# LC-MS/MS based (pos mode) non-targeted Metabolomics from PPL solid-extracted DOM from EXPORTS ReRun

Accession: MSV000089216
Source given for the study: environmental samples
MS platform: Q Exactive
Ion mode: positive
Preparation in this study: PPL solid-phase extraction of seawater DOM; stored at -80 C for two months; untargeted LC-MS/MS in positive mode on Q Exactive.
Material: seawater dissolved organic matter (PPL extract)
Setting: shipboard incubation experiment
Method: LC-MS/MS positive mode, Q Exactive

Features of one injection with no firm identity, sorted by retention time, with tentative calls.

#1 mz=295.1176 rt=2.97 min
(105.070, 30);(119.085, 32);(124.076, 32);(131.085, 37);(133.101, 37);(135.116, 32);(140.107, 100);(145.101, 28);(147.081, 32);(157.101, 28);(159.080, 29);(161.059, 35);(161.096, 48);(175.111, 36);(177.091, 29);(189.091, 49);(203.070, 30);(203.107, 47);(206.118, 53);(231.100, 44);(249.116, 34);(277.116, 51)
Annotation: Mass differences fit C6H8O6 to 119.085. By mass alone: 147.081 C10H11O+, 145.101 C11H13+, 140.107 C8H14NO+, 133.101 C10H13+, 131.085 C10H11+, 124.076 C7H10NO+, 119.085 C9H11+, 105.070 C8H9+.

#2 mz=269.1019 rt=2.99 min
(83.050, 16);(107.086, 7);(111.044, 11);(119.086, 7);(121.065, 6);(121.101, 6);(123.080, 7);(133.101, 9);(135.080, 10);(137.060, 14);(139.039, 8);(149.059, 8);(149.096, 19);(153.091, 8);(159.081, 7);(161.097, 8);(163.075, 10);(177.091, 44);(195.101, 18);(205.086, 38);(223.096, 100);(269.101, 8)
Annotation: Ion C13H17O6+, likely [M+H]+ of C13H16O6; structure open.
Fragment ions: 269.101 C13H17O6+ precursor; 205.086 C12H13O3+ loss of CH2O2 + H2O; 177.091 C11H13O2+ loss of C2H4O4; 163.075 C10H11O2+; 161.097 C11H13O+; 159.081 C11H11O+; 153.091 C9H13O2+; 149.096 C10H13O+; 149.059 C9H9O2+; 139.039 C7H7O3+; 137.060 C8H9O2+; 135.080 C9H11O+; 133.101 C10H13+; 123.080 C8H11O+; 121.101 C9H13+; 121.065 C8H9O+; 119.086 C9H11+; 111.044 C6H7O2+; 107.086 C8H11+; 83.050 C5H7O+

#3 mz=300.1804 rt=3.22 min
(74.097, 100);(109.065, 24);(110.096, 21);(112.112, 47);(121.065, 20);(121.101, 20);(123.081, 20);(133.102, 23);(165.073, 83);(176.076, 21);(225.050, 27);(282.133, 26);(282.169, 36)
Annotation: By mass alone: 133.102 C10H13+, 123.081 C8H11O+, 121.065 C8H9O+, 112.112 C7H14N+, 110.096 C7H12N+, 109.065 C7H9O+, 74.097 C4H12N+.

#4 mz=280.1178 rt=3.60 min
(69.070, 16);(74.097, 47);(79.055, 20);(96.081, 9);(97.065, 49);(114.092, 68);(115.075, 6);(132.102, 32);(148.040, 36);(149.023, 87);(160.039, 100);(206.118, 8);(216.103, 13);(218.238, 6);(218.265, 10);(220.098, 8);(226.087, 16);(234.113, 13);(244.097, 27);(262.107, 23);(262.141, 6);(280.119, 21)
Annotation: [M+H]+ of C14H17NO5; best candidate, uncertain: 2-(5-carboxypentylcarbamoyl)benzoic acid, O=C(O)CCCCCNC(=O)c1ccccc1C(=O)O.
Fragment ions: 280.119 C14H18NO5+ precursor; 244.097 C14H14NO3+ loss of 2 H2O; 234.113 C13H16NO3+ loss of CH2O2; 226.087 C14H12NO2+ loss of 3 H2O; 220.098 C12H14NO3+ loss of C2H4O2; 216.103 C13H14NO2+ loss of CH2O2 + H2O; 206.118 C12H16NO2+ loss of C2H2O3; 160.039 C9H6NO2+; 149.023 C8H5O3+; 148.040 C8H6NO2+; 132.102 C6H14NO2+; 115.075 C6H11O2+; 114.092 C6H12NO+; 97.065 C6H9O+; 96.081 C6H10N+; 79.055 C6H7+; 74.097 C4H12N+; 69.070 C5H9+
Chance of each structure for C14H17NO5 [M+H]+: 2-(5-carboxypentylcarbamoyl)benzoic acid, O=C(O)CCCCCNC(=O)c1ccccc1C(=O)O 51%; none of these 49%

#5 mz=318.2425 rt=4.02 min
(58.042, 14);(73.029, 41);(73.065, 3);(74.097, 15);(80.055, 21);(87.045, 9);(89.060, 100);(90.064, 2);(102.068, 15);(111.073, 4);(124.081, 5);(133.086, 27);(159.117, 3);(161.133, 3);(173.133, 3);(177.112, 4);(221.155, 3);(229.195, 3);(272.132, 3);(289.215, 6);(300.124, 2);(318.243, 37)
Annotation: Tentative composition C20H32NO2+.
Fragment ions: 318.243 C20H32NO2+ precursor; 87.045 C4H7O2+; 74.097 C4H12N+; 73.029 C3H5O2+

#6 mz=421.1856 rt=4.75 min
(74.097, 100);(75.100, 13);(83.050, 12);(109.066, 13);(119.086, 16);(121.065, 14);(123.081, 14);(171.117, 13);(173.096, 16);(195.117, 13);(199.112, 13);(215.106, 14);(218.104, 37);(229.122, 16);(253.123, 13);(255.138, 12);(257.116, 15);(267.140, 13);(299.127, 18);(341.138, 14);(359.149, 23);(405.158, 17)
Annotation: Ion C22H29O8+, likely [M+H]+ of C22H28O8; structure open.

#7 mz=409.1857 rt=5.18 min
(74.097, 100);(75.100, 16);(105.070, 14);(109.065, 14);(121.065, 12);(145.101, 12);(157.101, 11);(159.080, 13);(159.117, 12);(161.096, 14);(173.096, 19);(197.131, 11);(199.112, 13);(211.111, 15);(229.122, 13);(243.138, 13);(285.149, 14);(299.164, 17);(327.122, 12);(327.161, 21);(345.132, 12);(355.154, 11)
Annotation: Tentative composition C21H29O8+.
Fragment ions: 327.161 C20H23O4+ loss of CH6O4; 285.149 C18H21O3+; 243.138 C16H19O2+; 211.111 C15H15O+; 199.112 C14H15O+; 173.096 C12H13O+; 161.096 C11H13O+; 159.117 C12H15+; 159.080 C11H11O+; 157.101 C12H13+; 145.101 C11H13+; 121.065 C8H9O+; 109.065 C7H9O+; 105.070 C8H9+

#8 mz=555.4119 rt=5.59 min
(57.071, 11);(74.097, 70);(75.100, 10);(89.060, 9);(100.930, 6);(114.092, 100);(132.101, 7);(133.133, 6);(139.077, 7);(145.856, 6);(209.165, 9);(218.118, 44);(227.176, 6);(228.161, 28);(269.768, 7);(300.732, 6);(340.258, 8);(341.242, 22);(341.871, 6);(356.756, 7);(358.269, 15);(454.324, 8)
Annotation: Ion C29H55N4O6+, likely [M+H]+ of C29H54N4O6; structure open. A better scan would help confirm this.
Fragment ions: 228.161 C12H22NO3+; 227.176 C12H23N2O2+; 218.118 C13H16NO2+; 209.165 C12H21N2O+; 133.133 C6H17N2O+; 114.092 C6H12NO+; 74.097 C4H12N+; 57.071 C4H9+
Chance of each structure for C29H54N4O6 [M+H]+: CCCCC(=O)NCCCCCC(=O)NCCCCCC(=O)NCCCCCC(=O)NCCCCCC(=O)O (in silico) 13%; none of these 87%

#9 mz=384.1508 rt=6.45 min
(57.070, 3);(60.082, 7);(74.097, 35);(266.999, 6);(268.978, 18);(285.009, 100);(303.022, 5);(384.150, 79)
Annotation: Reads as siloxane background ion.

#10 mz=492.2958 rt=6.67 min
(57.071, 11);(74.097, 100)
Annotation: Tentative formulas, best first: C27H42NO7+ 0.55. Under C27H42NO7+: peaks explained: 74.097 C4H12N+, 57.071 C4H9+.

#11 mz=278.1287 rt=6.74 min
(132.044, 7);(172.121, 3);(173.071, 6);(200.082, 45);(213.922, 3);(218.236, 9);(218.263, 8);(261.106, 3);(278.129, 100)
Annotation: Likely Coelenteramine, Nc1ncc(-c2ccc(O)cc2)nc1Cc1ccccc1 (C17H15N3O, [M+H]+).
Fragment ions: 278.129 C17H16N3O+ precursor; 200.082 C11H10N3O+ (piece *Cc1nc(-c2ccc(O)cc2)cnc1N); 173.071 C10H9N2O+; 132.044 C8H6NO+
Chance of each structure for C17H15N3O [M+H]+: Coelenteramine, Nc1ncc(-c2ccc(O)cc2)nc1Cc1ccccc1 82%; none of these 18%

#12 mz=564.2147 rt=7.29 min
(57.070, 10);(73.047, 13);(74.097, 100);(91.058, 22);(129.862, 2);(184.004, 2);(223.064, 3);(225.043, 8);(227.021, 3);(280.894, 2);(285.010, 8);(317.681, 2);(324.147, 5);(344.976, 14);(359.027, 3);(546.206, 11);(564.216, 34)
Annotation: Mass differences fit H2O to 546.206. By mass alone: 74.097 C4H12N+, 57.070 C4H9+. Tentative formulas, best first: C28H33F3N3O4S+ 0.42.

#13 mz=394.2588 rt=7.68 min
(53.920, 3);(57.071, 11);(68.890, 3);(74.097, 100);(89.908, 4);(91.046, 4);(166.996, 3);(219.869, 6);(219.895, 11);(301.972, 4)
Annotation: The ion is C22H36NO5+. A better scan would help confirm this.
Fragment ions: 74.097 C4H12N+; 57.071 C4H9+

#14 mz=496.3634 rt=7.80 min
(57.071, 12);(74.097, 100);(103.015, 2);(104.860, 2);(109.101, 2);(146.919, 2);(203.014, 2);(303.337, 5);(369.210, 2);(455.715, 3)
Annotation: Tentative formulas, best first: C28H50NO6+ 0.61. The first would be C28H49NO6 as [M+H]+. Under C28H50NO6+: fragments: 74.097 C4H12N+, 57.071 C4H9+.

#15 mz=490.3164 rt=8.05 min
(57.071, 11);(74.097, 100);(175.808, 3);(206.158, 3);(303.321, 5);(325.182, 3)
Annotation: Tentative composition C28H44NO6+. A better scan would help confirm this.
Fragment ions: 74.097 C4H12N+; 57.071 C4H9+
Chance of each structure for C28H43NO6 [M+H]+: C=C1CCC2C(C)(COC(C)=O)C(OC(C)=O)CCC2(C)C1CC(NCCCC)C1=CCOC1=O 12%; none of these 88%

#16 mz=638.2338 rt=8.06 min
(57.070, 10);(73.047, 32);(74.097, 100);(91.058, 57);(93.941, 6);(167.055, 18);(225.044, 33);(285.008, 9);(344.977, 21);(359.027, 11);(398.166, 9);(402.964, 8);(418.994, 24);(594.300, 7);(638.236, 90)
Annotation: By mass alone: 74.097 C4H12N+, 57.070 C4H9+.

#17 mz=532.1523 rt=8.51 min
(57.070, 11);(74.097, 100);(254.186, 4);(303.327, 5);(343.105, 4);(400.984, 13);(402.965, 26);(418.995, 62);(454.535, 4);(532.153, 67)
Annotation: By mass alone: 74.097 C4H12N+, 57.070 C4H9+.

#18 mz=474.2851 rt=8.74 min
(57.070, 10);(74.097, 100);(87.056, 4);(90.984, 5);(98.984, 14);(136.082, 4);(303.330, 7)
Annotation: Tentative composition C27H40NO6+.
Fragment ions: 74.097 C4H12N+; 57.070 C4H9+

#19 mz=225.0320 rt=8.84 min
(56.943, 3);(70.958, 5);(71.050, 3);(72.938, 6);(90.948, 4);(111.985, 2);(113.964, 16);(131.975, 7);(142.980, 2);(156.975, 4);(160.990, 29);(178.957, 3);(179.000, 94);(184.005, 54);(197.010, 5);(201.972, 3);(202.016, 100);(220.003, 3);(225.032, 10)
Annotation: Reads as iron adduct ion (FeC8H13N2O2+).

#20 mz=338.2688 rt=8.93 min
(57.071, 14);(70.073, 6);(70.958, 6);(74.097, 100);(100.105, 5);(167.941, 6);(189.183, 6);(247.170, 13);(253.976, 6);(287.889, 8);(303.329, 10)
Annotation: Tentative composition C20H36NO3+. Another ion of the same compound would help confirm this.
Fragment ions: 74.097 C4H12N+; 57.071 C4H9+

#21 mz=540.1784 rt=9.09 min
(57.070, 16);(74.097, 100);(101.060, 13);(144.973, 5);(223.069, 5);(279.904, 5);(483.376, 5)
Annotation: By mass alone: 101.060 C5H9O2+, 74.097 C4H12N+, 57.070 C4H9+.

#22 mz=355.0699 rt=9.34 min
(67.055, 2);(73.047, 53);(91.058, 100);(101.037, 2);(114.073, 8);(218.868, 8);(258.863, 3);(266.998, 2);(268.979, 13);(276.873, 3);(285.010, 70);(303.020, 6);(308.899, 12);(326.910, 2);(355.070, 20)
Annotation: Reads as siloxane background ion.
